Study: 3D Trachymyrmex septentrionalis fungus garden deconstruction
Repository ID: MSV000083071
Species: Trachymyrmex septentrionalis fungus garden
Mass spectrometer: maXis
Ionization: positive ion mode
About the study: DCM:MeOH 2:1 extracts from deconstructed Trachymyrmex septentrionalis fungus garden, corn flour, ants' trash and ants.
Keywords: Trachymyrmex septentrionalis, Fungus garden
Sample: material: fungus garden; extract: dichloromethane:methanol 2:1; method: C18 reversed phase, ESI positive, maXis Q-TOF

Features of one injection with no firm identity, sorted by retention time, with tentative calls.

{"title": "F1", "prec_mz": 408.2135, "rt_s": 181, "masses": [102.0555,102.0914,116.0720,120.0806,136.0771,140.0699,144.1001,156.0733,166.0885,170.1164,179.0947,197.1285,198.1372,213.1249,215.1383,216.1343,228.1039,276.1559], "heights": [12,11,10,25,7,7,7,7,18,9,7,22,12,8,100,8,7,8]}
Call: Composition C20H30N3O6+; not identified further.

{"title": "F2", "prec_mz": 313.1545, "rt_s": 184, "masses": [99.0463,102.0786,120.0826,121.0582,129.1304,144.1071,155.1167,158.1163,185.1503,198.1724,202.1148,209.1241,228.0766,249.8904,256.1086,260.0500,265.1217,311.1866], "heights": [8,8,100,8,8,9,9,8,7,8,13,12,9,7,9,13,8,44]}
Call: C18H21N2O3+; most likely C18H20N2O3 as [M+H]+. No structure assigned. Some main peaks are unassigned, so the spectrum may be mixed.

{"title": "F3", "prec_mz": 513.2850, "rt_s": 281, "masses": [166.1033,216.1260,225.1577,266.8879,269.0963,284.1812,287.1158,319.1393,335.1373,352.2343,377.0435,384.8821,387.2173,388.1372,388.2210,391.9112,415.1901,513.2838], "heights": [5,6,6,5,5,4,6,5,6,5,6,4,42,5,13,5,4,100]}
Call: Best ion formula, uncertain: C28H42NaO7+. A better scan would help confirm this.

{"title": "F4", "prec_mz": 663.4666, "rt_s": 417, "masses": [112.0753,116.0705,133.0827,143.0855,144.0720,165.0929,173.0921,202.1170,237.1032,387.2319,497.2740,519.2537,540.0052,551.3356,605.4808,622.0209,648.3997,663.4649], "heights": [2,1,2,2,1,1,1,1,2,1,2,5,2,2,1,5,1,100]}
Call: Small ions: 173.0921 C7H13N2O3+, 143.0855 C11H11+, 116.0705 C5H10NO2+.

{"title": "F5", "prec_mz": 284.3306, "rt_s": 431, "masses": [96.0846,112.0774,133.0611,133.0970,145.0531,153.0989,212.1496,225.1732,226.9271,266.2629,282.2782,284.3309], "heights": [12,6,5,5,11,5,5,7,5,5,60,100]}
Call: Best ion formula, uncertain: C19H42N+.

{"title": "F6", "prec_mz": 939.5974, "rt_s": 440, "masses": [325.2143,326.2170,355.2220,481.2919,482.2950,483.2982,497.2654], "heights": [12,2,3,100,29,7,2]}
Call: Best ion formula, uncertain: C56H84NaO10+. This ion alone may not settle the call.
Assigned peaks: 325.2143: C20H30NaO2+

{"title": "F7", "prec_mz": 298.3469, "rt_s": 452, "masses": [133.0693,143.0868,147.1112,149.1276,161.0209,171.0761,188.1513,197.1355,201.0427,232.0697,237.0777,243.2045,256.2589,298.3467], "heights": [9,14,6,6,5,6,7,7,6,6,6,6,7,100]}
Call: Composition C20H44N+; not identified further.

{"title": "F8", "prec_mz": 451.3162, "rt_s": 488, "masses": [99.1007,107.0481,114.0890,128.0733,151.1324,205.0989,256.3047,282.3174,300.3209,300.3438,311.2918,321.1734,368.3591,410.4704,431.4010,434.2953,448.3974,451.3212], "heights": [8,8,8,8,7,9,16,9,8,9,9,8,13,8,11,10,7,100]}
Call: Composition C28H44NaO3+; not identified further. This ion alone may not settle the call.

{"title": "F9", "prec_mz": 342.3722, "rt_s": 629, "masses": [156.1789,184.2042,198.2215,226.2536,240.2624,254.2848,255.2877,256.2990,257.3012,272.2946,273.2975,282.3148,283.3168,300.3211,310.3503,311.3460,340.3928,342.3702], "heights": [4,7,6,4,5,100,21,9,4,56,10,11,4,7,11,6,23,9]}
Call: Tentative formulas, best first: C22H48NO+ (score 0.48, explains 41%).

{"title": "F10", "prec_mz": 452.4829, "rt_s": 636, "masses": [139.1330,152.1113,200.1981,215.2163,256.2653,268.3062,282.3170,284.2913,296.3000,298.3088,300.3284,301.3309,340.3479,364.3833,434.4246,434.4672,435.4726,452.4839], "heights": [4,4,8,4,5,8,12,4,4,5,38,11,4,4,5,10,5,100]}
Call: Best ion formula, uncertain: C30H62NO+.
